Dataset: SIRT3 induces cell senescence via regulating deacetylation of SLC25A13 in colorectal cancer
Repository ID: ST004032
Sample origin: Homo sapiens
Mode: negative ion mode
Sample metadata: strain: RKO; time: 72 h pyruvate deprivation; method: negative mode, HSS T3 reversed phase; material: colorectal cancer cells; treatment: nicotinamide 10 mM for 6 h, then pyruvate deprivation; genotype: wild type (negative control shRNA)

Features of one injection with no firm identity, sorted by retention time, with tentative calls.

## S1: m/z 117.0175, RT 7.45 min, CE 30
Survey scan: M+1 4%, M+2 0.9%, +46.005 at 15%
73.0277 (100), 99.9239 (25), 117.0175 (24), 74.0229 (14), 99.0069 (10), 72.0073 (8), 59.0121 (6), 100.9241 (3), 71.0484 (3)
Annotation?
Reads as inorganic or metal-containing ion. This scan alone may not settle the call.

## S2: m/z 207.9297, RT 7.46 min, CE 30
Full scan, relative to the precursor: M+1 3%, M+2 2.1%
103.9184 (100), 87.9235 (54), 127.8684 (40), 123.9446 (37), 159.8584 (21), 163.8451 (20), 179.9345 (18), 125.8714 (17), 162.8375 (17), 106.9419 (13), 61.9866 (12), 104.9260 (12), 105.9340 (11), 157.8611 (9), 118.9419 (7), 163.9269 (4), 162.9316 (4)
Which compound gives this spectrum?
Reads as inorganic or metal-containing ion.

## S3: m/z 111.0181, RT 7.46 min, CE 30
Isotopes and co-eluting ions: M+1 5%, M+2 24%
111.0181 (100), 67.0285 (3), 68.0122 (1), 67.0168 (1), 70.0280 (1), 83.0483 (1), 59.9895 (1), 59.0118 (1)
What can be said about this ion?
Losses from the precursor: HNCO to 68.0122, CO2 to 67.0285. Formula: undetermined. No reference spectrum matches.

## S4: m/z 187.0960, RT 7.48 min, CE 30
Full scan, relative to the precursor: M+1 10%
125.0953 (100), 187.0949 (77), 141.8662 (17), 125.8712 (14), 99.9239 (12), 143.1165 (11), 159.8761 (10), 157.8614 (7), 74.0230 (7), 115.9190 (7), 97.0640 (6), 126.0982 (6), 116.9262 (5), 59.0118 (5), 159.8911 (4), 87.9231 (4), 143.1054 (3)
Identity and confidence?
Tentative composition C9H15O4-. This scan alone may not settle the call. Some main peaks are unassigned, so the spectrum may be mixed.

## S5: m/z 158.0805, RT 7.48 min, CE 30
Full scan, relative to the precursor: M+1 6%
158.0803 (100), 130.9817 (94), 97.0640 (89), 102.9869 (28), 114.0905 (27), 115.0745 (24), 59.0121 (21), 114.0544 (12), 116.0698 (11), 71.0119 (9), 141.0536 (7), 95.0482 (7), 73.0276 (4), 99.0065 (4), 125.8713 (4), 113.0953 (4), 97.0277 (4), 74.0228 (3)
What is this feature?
Losses from the precursor: C2H2O to 116.0698, HNCO to 115.0745, CO2 to 114.0905. Formula: undetermined. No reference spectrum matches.

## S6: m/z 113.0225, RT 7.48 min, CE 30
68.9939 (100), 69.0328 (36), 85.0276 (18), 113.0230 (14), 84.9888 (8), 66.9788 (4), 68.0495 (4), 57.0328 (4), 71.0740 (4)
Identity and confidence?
Losses from the precursor: CO2 to 69.0328. Formula: undetermined. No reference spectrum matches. The spectrum may be mixed.

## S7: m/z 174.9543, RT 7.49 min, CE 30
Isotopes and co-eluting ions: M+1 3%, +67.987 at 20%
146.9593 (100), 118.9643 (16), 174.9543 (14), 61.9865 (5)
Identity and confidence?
Reads as calcium adduct ion (CaC3H3O6-).

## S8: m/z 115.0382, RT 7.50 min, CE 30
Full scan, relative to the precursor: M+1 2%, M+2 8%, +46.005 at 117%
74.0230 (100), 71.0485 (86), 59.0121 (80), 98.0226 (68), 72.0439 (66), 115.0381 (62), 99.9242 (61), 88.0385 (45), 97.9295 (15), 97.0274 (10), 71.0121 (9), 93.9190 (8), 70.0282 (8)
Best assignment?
Losses from the precursor: H2O to 97.0274, CO2 to 71.0485. Formula: undetermined. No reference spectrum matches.

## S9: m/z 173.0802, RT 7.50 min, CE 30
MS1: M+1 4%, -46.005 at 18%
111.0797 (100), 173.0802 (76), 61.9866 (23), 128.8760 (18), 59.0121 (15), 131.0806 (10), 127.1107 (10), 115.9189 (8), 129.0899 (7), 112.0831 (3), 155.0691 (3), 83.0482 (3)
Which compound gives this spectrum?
Ion formula C8H13O4-; adduct and structure open. Some main peaks are unassigned, so the spectrum may be mixed.

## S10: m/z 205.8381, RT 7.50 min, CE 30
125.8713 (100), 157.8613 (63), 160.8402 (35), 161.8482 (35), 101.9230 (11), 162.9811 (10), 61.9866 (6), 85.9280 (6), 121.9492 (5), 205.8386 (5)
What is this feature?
Reads as inorganic or metal-containing ion.

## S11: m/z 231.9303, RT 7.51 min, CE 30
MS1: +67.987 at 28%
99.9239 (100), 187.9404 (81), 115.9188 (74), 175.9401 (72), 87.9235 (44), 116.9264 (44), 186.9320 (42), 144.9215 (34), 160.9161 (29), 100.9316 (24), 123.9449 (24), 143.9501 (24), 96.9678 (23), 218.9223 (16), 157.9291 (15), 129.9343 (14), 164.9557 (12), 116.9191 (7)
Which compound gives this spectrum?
Reads as inorganic or metal-containing ion.

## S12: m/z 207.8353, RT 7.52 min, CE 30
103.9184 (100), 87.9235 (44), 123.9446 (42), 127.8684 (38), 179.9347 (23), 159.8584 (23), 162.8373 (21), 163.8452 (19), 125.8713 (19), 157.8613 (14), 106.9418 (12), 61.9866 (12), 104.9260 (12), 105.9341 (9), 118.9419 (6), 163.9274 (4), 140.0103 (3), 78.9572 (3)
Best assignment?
Reads as inorganic or metal-containing ion. The spectrum may be mixed.

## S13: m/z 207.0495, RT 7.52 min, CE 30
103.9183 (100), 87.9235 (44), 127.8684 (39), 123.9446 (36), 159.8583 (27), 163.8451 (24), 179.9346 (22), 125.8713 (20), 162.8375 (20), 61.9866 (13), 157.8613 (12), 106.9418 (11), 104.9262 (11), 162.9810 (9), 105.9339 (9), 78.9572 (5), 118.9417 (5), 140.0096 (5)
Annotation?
Reads as inorganic or metal-containing ion. The spectrum may be mixed.

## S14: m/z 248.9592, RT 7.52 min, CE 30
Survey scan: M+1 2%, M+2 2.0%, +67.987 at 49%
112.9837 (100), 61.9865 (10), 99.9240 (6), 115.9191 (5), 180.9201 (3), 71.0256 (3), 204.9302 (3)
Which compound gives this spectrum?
Reads as inorganic or metal-containing ion.

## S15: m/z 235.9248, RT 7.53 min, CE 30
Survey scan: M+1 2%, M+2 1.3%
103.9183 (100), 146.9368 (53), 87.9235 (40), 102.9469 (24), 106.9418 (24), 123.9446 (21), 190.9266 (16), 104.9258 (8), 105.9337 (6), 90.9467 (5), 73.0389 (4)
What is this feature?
Reads as inorganic or metal-containing ion.

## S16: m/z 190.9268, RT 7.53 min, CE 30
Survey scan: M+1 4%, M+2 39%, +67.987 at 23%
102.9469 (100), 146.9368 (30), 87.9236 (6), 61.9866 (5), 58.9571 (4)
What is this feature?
Reads as inorganic or metal-containing ion.

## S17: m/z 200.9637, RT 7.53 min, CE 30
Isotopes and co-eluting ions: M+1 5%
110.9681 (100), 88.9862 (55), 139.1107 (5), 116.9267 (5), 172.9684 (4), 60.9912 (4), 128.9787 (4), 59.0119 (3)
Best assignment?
Reads as inorganic or metal-containing ion.

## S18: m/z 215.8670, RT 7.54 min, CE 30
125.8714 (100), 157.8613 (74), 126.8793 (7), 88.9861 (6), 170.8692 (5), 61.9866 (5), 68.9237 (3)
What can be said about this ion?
Reads as inorganic or metal-containing ion. This scan alone may not settle the call.

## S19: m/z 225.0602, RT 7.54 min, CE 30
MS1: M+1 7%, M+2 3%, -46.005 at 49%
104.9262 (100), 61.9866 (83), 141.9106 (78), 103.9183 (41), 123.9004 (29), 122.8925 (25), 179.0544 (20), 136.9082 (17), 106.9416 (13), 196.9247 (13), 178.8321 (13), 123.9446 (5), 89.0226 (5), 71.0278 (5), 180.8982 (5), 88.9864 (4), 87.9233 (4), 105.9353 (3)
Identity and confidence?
Reads as inorganic or metal-containing ion.

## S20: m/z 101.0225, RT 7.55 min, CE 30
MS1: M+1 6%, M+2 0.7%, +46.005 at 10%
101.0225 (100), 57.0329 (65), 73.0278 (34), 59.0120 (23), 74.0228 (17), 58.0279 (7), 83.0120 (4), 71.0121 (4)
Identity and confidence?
Losses from the precursor: CO to 73.0278, C2H2O to 59.0120, CO2 to 57.0329. Formula: undetermined. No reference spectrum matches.

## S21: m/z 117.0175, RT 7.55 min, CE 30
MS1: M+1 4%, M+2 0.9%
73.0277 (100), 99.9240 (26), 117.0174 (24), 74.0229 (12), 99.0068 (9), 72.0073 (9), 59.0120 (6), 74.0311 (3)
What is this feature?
Reads as inorganic or metal-containing ion. This scan alone may not settle the call.

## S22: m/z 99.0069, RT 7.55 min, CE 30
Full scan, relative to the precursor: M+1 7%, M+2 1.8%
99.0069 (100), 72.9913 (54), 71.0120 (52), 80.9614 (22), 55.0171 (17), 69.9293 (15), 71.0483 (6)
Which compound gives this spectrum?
Losses from the precursor: CO to 71.0120, CO2 to 55.0171. Formula: undetermined. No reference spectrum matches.

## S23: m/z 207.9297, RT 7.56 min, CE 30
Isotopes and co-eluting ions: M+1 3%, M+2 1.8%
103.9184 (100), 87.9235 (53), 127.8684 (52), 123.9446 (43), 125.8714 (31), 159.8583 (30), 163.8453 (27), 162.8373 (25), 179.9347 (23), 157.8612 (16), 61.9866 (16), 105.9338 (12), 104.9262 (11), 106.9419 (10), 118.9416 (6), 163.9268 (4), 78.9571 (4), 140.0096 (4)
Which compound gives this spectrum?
Reads as inorganic or metal-containing ion.

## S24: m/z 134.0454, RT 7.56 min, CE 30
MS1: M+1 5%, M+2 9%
134.0454 (100, C4H8NO4- (precursor)), 107.0344 (17, C3H7O4- (loss of HCN)), 92.0236 (14)
Annotation?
Ion formula C4H8NO4-; adduct and structure open. This scan alone may not settle the call.

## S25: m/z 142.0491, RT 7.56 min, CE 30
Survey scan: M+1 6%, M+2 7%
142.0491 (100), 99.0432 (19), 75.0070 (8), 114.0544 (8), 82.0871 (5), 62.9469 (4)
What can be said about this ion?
Losses from the precursor: CO to 114.0544, HNCO to 99.0432. Formula: undetermined. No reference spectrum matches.
